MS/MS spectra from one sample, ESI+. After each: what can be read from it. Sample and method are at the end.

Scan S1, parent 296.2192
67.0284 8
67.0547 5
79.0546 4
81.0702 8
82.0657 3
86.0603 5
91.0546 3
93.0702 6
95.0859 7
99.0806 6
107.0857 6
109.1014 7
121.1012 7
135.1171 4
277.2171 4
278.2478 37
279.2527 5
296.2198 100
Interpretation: Low-mass fragments fit 99.0806 C6H11O+, 95.0859 C7H11+, 93.0702 C7H9+, 91.0546 C7H7+, 86.0603 C4H8NO+, 82.0657 C5H8N+, 81.0702 C6H9+, 79.0546 C6H7+, 67.0547 C5H7+. No confident formula. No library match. RT = 19.3 min

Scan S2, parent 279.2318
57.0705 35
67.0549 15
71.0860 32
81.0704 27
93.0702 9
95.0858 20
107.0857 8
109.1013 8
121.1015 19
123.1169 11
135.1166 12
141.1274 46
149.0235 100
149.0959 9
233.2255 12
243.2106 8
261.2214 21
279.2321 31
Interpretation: Composition C18H31O2+; not identified further. RT = 20.0 min.
Annotated peaks: 57.0705: C4H9+; 67.0549: C5H7+; 71.0860: C5H11+; 81.0704: C6H9+; 93.0702: C7H9+; 95.0858: C7H11+; 107.0857: C8H11+; 109.1013: C8H13+; 121.1015: C9H13+; 123.1169: C9H15+; 135.1166: C10H15+; 141.1274: C9H17O+; 149.0959: C10H13O+; 243.2106: C18H27+ loss of 2 H2O; 261.2214: C18H29O+ loss of H2O; 279.2321: precursor

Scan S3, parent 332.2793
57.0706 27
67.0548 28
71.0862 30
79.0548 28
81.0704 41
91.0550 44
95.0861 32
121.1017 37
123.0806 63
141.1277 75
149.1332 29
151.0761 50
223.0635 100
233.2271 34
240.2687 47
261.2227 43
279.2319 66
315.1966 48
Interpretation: Ion formula probably C18H38NO4+. RT = 20.0 min.
Annotated peaks: 57.0706: C4H9+; 67.0548: C5H7+; 71.0862: C5H11+; 79.0548: C6H7+; 81.0704: C6H9+; 91.0550: C7H7+; 95.0861: C7H11+; 121.1017: C9H13+; 123.0806: C8H11O+; 141.1277: C9H17O+; 149.1332: C11H17+; 151.0761: C9H11O2+; 233.2271: C17H29+ loss of CH9NO4; 240.2687: C16H34N+ loss of C2H4O4; 261.2227: C18H29O+ loss of H9NO3; 279.2319: C18H31O2+ loss of 2 H2O + NH3

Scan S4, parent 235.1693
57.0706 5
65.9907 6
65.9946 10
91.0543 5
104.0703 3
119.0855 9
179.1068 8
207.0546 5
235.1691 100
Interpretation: Ion C15H23O2+, likely [M+H]+ of C15H22O2; structure open. RT = 20.2 min.
Annotated peaks: 57.0706: C4H9+; 91.0543: C7H7+; 119.0855: C9H11+; 179.1068: C11H15O2+ loss of C4H8; 235.1691: precursor

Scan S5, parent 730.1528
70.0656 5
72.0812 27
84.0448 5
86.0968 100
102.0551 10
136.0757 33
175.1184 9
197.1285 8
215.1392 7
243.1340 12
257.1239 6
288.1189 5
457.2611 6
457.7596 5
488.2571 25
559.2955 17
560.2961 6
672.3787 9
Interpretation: Low-mass fragments fit 136.0757 C8H10NO+, 102.0551 C4H8NO2+, 86.0968 C5H12N+, 72.0812 C4H10N+, 70.0656 C4H8N+. No confident formula. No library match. RT = 20.3 min

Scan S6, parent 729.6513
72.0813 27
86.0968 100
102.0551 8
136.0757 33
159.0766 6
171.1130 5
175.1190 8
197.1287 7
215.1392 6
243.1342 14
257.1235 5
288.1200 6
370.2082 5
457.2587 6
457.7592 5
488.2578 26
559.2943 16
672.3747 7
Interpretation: Low-mass fragments fit 159.0766 C6H11N2O3+, 136.0757 C8H10NO+, 102.0551 C4H8NO2+, 86.0968 C5H12N+, 72.0813 C4H10N+. Candidate ion formulas, none certain: C46H85N2O4+, score 0.16. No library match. RT = 20.3 min

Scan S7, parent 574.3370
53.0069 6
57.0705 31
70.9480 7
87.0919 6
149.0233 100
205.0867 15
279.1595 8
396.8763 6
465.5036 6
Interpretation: Low-mass fragments fit 87.0919 C4H11N2+, 57.0705 C4H9+. No confident formula. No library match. RT = 20.4 min

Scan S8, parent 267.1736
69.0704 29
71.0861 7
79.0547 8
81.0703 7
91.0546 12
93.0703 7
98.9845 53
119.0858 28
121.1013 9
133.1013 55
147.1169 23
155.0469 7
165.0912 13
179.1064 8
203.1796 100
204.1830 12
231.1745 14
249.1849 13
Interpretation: Composition C19H23O+; not identified further. Possibly formed in the source. RT = 20.5 min

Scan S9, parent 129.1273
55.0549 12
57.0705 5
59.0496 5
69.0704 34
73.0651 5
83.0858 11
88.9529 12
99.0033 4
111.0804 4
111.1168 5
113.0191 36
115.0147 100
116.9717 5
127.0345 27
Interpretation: Ion C8H17O+, likely [M+H]+ of C8H16O; structure open. Some main peaks are unassigned, so the spectrum may be mixed. RT = 21.1 min

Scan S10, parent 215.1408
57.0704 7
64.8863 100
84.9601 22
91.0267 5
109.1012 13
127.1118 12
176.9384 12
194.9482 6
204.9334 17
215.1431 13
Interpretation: Composition C13H20NaO+; not identified further. This ion alone may not settle the call. Some main peaks are unassigned, so the spectrum may be mixed. RT = 21.4 min

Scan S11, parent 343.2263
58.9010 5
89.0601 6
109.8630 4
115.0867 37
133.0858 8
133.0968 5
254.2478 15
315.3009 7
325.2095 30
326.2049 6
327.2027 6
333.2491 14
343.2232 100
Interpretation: Low-mass fragments fit 133.0968 C5H13N2O2+, 115.0867 C5H11N2O+, 89.0601 C4H9O2+. No confident formula. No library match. RT = 21.7 min

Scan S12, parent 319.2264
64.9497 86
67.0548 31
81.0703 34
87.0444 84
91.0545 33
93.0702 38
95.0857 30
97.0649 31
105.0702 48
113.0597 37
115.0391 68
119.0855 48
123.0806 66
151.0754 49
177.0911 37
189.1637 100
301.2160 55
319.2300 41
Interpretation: Ion C20H31O3+, likely [M+H]+ of C20H30O3; structure open. RT = 22.0 min.
Annotated peaks: 67.0548: C5H7+; 81.0703: C6H9+; 87.0444: C4H7O2+; 91.0545: C7H7+; 93.0702: C7H9+; 95.0857: C7H11+; 97.0649: C6H9O+; 105.0702: C8H9+; 113.0597: C6H9O2+; 115.0391: C5H7O3+; 119.0855: C9H11+; 123.0806: C8H11O+; 151.0754: C9H11O2+; 177.0911: C11H13O2+; 189.1637: C14H21+; 301.2160: C20H29O2+ loss of H2O; 319.2300: precursor

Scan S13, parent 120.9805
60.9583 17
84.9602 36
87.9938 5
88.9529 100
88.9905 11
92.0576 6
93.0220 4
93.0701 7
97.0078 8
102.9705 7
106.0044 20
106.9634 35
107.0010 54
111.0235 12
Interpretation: Losses from the precursor: 2 H2O to 84.9602, C2H4O2 to 60.9583. No confident formula. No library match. RT = 22.1 min

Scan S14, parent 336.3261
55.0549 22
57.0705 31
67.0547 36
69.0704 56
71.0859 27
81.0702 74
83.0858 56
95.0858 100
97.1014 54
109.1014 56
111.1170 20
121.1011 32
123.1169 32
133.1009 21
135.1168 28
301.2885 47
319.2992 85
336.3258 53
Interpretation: Tentatively the lipid FA 22:2 amide (C22H41NO, [M+H]+). RT = 22.4 min.
Annotated peaks: 55.0549: C4H7+; 57.0705: C4H9+; 67.0547: C5H7+; 69.0704: C5H9+; 71.0859: C5H11+; 81.0702: C6H9+; 83.0858: C6H11+; 95.0858: C7H11+; 97.1014: C7H13+; 109.1014: C8H13+; 111.1170: C8H15+; 121.1011: C9H13+; 123.1169: C9H15+; 133.1009: C10H13+; 135.1168: C10H15+; 301.2885: C22H37+ loss of H2O + NH3; 319.2992: C22H39O+ loss of NH3; 336.3258: precursor

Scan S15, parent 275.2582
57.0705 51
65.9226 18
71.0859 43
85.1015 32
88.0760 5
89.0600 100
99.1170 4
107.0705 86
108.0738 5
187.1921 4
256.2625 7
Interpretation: [M+H]+ of C16H34O3; probably 2-(2-dodecoxyethoxy)ethanol, CCCCCCCCCCCCOCCOCCO or a near isomer. Class: Organooxygen compounds. RT = 22.5 min.
Annotated peaks: 57.0705: C4H9+; 71.0859: C5H11+; 85.1015: C6H13+; 99.1170: C7H15+; 107.0705: C4H11O3+
Structure candidates for C16H34O3 [M+H]+, most likely first: 2-(2-dodecoxyethoxy)ethanol, CCCCCCCCCCCCOCCOCCO 0.76; something else 0.24

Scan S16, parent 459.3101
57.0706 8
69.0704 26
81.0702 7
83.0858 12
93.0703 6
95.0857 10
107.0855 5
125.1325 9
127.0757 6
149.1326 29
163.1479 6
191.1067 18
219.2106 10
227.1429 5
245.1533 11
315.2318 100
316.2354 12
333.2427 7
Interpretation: Tentatively Chaxine B, CC(C)C(C)C=CC(C)C1CCC2C(=CC(=O)OC3(C)CCC(O)CC3=O)C(=O)CCC21C or a related isomer (C28H42O5, [M+H]+). Class: Prenol lipids. RT = 22.6 min.
Annotated peaks: 57.0706: C4H9+; 69.0704: C5H9+; 81.0702: C6H9+; 83.0858: C6H11+; 93.0703: C7H9+; 95.0857: C7H11+; 107.0855: C8H11+; 125.1325: C9H17+; 127.0757: C7H11O2+; 149.1326: C11H17+; 163.1479: C12H19+; 191.1067: C12H15O2+; 219.2106: C16H27+; 227.1429: C16H19O+; 245.1533: C16H21O2+; 315.2318: C21H31O2+; 333.2427: C21H33O3+
Structure candidates for C28H42O5 [M+H]+, most likely first: Chaxine B, CC(C)C(C)C=CC(C)C1CCC2C(=CC(=O)OC3(C)CCC(O)CC3=O)C(=O)CCC21C 0.41; CC(C)C(C)C=CC(C)C1CCC2C(=CC(=O)OC3CCC(C)(O)C(=O)C3)C(=O)CCC21C 0.16; something else 0.43

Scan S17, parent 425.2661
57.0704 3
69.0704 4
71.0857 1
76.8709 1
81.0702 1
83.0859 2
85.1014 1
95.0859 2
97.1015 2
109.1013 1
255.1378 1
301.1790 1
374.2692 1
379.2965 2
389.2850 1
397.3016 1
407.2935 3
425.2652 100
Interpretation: Ion formula probably C25H38NaO4+. This ion alone may not settle the call. RT = 22.7 min.
Annotated peaks: 57.0704: C4H9+; 69.0704: C5H9+; 71.0857: C5H11+; 81.0702: C6H9+; 83.0859: C6H11+; 85.1014: C6H13+; 95.0859: C7H11+; 97.1015: C7H13+; 109.1013: C8H13+; 255.1378: C17H19O2+; 301.1790: C17H26NaO3+; 425.2652: precursor

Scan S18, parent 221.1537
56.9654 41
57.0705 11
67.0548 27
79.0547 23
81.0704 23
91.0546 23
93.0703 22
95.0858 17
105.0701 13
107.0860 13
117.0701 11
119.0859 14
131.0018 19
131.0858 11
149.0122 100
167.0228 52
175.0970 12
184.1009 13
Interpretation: Ion formula probably C14H21O2+. Some main peaks are unassigned, so the spectrum may be mixed. RT = 22.8 min

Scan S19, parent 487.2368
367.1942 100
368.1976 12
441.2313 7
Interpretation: Candidate ion formulas, none certain: C25H35N4O4S+, score 0.08; C24H39O8S+, score 0.08. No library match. RT = 22.9 min

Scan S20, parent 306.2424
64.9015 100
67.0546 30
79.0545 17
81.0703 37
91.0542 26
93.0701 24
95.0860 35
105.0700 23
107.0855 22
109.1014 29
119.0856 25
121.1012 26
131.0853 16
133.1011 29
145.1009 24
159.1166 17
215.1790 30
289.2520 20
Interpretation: Composition C19H32NO2+; not identified further. RT = 23.1 min.
Annotated peaks: 67.0546: C5H7+; 79.0545: C6H7+; 81.0703: C6H9+; 91.0542: C7H7+; 93.0701: C7H9+; 95.0860: C7H11+; 105.0700: C8H9+; 107.0855: C8H11+; 109.1014: C8H13+; 119.0856: C9H11+; 121.1012: C9H13+; 131.0853: C10H11+; 133.1011: C10H13+; 145.1009: C11H13+; 159.1166: C12H15+; 215.1790: C16H23+ loss of C3H9NO2

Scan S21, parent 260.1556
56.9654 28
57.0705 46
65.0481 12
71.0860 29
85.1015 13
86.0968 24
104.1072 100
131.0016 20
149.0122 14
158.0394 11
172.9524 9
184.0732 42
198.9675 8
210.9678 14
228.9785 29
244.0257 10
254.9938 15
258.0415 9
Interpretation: Low-mass fragments fit 57.0705 C4H9+. No confident formula. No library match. RT = 23.1 min

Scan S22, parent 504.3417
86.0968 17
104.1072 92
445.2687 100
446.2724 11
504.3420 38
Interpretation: Tentatively the lipid LPC O-16:0 (C24H52NO6P, [M+Na]+). RT = 23.3 min.
Annotated peaks: 86.0968: C5H12N+; 104.1072: C5H14NO+; 445.2687: C21H43NaO6P+ loss of C3H9N; 504.3420: precursor

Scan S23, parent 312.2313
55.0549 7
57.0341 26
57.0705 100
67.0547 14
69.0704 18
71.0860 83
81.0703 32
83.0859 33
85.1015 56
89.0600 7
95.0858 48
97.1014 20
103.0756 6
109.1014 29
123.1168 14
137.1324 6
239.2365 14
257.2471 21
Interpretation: Low-mass fragments fit 137.1324 C10H17+, 123.1168 C9H15+, 109.1014 C8H13+, 103.0756 C5H11O2+, 97.1014 C7H13+, 95.0858 C7H11+, 89.0600 C4H9O2+, 85.1015 C6H13+, 83.0859 C6H11+, 81.0703 C6H9+, 71.0860 C5H11+, 69.0704 C5H9+, 67.0547 C5H7+, 57.0705 C4H9+, 57.0341 C3H5O+, 55.0549 C4H7+. Candidate ion formulas, none certain: C21H30NO+, score 0.31. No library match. RT = 23.4 min

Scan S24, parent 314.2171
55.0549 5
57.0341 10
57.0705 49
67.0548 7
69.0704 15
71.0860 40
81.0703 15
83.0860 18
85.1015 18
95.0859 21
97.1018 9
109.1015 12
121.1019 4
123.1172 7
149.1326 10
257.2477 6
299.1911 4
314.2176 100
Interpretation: Low-mass fragments fit 123.1172 C9H15+, 121.1019 C9H13+, 109.1015 C8H13+, 97.1018 C7H13+, 95.0859 C7H11+, 85.1015 C6H13+, 83.0860 C6H11+, 81.0703 C6H9+, 71.0860 C5H11+, 69.0704 C5H9+, 67.0548 C5H7+, 57.0705 C4H9+, 57.0341 C3H5O+, 55.0549 C4H7+. No confident formula. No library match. RT = 23.4 min

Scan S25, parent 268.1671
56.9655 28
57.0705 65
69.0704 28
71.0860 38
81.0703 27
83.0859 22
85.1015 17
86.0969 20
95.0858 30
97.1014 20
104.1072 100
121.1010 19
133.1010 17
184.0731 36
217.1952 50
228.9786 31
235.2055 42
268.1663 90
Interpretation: Low-mass fragments fit 133.1010 C10H13+, 121.1010 C9H13+, 104.1072 C5H14NO+, 97.1014 C7H13+, 95.0858 C7H11+, 86.0969 C5H12N+, 85.1015 C6H13+, 83.0859 C6H11+, 81.0703 C6H9+, 71.0860 C5H11+, 69.0704 C5H9+, 57.0705 C4H9+. No confident formula. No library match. RT = 23.7 min

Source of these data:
Organism: Pavona decussata
Acquired on: ThermoTM Q-ExactiveTM mass spectrometer
Preparation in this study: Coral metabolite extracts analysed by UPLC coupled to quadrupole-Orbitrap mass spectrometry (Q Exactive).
Sample: material: coral
Project: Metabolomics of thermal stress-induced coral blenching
